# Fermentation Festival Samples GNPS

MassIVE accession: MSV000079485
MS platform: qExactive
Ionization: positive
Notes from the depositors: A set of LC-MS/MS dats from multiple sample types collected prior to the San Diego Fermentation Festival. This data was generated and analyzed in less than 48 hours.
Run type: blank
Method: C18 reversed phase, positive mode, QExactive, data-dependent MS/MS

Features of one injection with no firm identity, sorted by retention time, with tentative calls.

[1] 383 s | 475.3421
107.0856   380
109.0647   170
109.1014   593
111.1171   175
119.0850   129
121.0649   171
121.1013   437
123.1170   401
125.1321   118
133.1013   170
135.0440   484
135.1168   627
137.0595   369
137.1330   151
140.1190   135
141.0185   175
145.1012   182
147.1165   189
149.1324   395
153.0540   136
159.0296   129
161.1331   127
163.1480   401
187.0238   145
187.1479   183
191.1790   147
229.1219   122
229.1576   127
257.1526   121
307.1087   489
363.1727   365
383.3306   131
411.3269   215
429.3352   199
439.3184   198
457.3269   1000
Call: Low-mass fragments fit 163.1480 C12H19+, 161.1331 C12H17+, 149.1324 C11H17+, 147.1165 C11H15+, 145.1012 C11H13+, 141.0185 C6H5O4+, 137.1330 C10H17+, 135.1168 C10H15+, 133.1013 C10H13+, 125.1321 C9H17+, 123.1170 C9H15+, 121.1013 C9H13+, 121.0649 C8H9O+, 119.0850 C9H11+, 111.1171 C8H15+, 109.1014 C8H13+, 109.0647 C7H9O+, 107.0856 C8H11+.

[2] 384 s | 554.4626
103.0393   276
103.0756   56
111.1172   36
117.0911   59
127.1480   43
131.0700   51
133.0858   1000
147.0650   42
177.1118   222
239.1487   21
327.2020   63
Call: Low-mass fragments fit 133.0858 C6H13O3+, 117.0911 C6H13O2+, 103.0756 C5H11O2+, 103.0393 C4H7O3+. Possible markers: 133.0858 (polyethylene glycol unit).

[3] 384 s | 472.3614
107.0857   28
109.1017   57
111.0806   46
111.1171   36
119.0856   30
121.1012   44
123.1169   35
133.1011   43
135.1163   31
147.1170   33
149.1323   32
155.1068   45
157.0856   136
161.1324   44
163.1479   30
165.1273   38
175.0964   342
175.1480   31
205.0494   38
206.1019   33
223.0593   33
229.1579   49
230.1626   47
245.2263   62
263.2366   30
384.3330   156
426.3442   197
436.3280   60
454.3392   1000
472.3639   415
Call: Low-mass fragments fit 157.0856 C8H13O3+, 109.1017 C8H13+.

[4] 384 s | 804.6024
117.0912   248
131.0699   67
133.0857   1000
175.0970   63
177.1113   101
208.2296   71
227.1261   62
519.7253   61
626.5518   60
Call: Low-mass fragments fit 133.0857 C6H13O3+, 117.0912 C6H13O2+. Possible markers: 133.0857 (polyethylene glycol unit).

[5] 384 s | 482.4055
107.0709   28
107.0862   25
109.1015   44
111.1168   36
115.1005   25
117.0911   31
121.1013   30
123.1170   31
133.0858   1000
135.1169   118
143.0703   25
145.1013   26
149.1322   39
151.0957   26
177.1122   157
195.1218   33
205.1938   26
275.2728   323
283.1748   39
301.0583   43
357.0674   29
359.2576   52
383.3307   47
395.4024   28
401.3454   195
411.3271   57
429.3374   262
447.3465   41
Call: Low-mass fragments fit 135.1169 C10H15+, 133.0858 C6H13O3+. Possible markers: 133.0858 (polyethylene glycol unit).

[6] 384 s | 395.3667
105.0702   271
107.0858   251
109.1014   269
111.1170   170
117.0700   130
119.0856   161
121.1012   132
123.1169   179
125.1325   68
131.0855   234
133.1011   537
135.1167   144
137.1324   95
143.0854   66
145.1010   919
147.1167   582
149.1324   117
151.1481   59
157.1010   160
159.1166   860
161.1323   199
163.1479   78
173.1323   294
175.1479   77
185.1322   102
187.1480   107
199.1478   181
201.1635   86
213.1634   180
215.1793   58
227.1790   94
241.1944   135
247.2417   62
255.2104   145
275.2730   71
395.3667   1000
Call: Low-mass fragments fit 173.1323 C13H17+, 163.1479 C12H19+, 161.1323 C12H17+, 159.1166 C12H15+, 157.1010 C12H13+, 151.1481 C11H19+, 149.1324 C11H17+, 147.1167 C11H15+, 145.1010 C11H13+, 143.0854 C11H11+, 137.1324 C10H17+, 135.1167 C10H15+, 133.1011 C10H13+, 131.0855 C10H11+, 125.1325 C9H17+, 123.1169 C9H15+, 121.1012 C9H13+, 119.0856 C9H11+, 117.0700 C9H9+, 111.1170 C8H15+, 109.1014 C8H13+, 107.0858 C8H11+, 105.0702 C8H9+.

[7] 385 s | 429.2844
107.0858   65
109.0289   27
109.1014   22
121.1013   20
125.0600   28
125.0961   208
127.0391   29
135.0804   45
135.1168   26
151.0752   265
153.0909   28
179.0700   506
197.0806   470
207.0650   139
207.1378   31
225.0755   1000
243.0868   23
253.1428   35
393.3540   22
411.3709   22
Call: Low-mass fragments fit 125.0961 C8H13O+, 107.0858 C8H11+.

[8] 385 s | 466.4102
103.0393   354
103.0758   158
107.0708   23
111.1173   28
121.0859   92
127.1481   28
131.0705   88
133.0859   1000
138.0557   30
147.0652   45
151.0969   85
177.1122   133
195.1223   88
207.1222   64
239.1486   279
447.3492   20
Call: Low-mass fragments fit 133.0859 C6H13O3+, 131.0705 C6H11O3+, 121.0859 C5H13O3+, 103.0758 C5H11O2+, 103.0393 C4H7O3+. Possible markers: 133.0859 (polyethylene glycol unit).
